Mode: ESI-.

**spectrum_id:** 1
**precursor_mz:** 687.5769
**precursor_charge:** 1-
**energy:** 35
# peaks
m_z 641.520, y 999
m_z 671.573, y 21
Reads as inorganic or metal-containing ion. A better scan would help confirm this. It comes off at 53.3 min.

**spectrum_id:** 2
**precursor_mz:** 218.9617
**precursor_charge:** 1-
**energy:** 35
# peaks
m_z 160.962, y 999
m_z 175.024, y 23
The ion is C8H5Cl2O3-. Much of the strong signal is not assigned to this ion. It comes off at 53.3 min.

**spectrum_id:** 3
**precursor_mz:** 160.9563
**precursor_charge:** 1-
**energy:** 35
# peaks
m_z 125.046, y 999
The ion is C6H3Cl2O-. Possibly formed in the source. Much of the strong signal is not assigned to this ion. It comes off at 53.3 min.

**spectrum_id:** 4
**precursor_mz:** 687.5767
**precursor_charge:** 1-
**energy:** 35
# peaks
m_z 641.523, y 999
Reads as inorganic or metal-containing ion. A better scan would help confirm this. It comes off at 53.3 min.

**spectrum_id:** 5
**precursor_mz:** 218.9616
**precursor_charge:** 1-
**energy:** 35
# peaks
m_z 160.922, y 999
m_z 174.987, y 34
The ion is C8H5Cl2O3-. A better scan would help confirm this. Much of the strong signal is not assigned to this ion. It comes off at 53.3 min.

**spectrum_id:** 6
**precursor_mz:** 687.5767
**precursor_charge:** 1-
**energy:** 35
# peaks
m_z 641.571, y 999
Reads as inorganic or metal-containing ion. A better scan would help confirm this. It comes off at 53.3 min.

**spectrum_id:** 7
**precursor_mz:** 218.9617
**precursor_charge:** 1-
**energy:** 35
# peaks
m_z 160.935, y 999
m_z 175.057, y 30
Tentative composition C8H5Cl2O3-. Much of the strong signal is not assigned to this ion. It comes off at 53.4 min.

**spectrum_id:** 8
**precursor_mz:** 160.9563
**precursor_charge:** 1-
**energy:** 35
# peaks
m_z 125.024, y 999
Tentative composition C6H3Cl2O-. Possibly formed in the source. Much of the strong signal is not assigned to this ion. It comes off at 53.4 min.

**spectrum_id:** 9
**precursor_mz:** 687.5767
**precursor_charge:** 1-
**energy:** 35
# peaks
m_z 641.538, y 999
Reads as inorganic or metal-containing ion. A better scan would help confirm this. It comes off at 53.4 min.

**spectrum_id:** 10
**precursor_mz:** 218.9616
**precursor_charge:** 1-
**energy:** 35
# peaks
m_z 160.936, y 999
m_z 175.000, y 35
Tentative composition C8H5Cl2O3-. A better scan would help confirm this. Much of the strong signal is not assigned to this ion. It comes off at 53.4 min.

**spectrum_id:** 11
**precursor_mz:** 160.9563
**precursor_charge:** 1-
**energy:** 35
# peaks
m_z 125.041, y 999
Tentative composition C6H3Cl2O-. Possibly formed in the source. Much of the strong signal is not assigned to this ion. It comes off at 53.4 min.

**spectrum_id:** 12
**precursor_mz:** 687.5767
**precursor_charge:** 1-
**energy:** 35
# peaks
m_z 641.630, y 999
Reads as inorganic or metal-containing ion. A better scan would help confirm this. It comes off at 53.4 min.

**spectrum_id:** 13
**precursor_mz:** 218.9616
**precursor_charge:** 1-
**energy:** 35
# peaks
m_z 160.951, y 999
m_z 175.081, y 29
The ion is C8H5Cl2O3-. A better scan would help confirm this. Much of the strong signal is not assigned to this ion. It comes off at 53.4 min.

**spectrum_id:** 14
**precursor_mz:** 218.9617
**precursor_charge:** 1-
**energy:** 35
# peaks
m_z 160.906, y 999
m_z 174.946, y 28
The ion is C8H5Cl2O3-. A better scan would help confirm this. Much of the strong signal is not assigned to this ion. It comes off at 53.4 min.

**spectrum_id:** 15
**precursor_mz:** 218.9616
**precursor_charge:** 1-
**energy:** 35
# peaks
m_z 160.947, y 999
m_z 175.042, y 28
Tentative composition C8H5Cl2O3-. A better scan would help confirm this. Much of the strong signal is not assigned to this ion. It comes off at 53.5 min.

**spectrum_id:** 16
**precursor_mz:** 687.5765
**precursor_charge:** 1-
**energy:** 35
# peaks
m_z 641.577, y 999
Reads as inorganic or metal-containing ion. A better scan would help confirm this. It comes off at 53.5 min.

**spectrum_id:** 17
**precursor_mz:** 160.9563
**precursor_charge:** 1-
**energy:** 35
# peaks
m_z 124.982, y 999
Tentative composition C6H3Cl2O-. Possibly formed in the source. Much of the strong signal is not assigned to this ion. It comes off at 53.5 min.

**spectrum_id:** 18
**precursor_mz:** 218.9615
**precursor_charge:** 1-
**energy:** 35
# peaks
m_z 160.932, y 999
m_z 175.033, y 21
Tentative composition C8H5Cl2O3-. Much of the strong signal is not assigned to this ion. It comes off at 53.5 min.

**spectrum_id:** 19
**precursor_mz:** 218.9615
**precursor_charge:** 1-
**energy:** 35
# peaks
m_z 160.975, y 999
Tentative composition C8H5Cl2O3-. Much of the strong signal is not assigned to this ion. It comes off at 53.5 min.

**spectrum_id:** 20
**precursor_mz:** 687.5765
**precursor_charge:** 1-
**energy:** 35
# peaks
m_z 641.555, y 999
Reads as inorganic or metal-containing ion. A better scan would help confirm this. It comes off at 53.5 min.

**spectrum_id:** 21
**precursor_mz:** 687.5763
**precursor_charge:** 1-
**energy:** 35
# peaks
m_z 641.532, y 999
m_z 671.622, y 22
Reads as inorganic or metal-containing ion. A better scan would help confirm this. It comes off at 53.6 min.

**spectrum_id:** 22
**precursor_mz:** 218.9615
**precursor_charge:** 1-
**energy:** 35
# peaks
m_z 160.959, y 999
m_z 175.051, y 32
The ion is C8H5Cl2O3-. A better scan would help confirm this. Much of the strong signal is not assigned to this ion. It comes off at 53.6 min.

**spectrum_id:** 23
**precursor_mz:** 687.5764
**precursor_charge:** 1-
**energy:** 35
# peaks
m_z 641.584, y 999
Reads as inorganic or metal-containing ion. A better scan would help confirm this. It comes off at 53.6 min.

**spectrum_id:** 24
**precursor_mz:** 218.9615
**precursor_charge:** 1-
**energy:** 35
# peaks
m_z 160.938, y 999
Tentative composition C8H5Cl2O3-. Much of the strong signal is not assigned to this ion. It comes off at 53.6 min.

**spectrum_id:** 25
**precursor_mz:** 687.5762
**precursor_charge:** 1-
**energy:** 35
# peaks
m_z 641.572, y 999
Reads as inorganic or metal-containing ion. A better scan would help confirm this. It comes off at 53.6 min.

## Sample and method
Listed for the study as a whole: Jatropha curcas, blank sample
Instrument: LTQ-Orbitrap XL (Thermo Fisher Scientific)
Run details: organism: Jatropha curcas; dev stage: stage 3; tissue: fruit
Project: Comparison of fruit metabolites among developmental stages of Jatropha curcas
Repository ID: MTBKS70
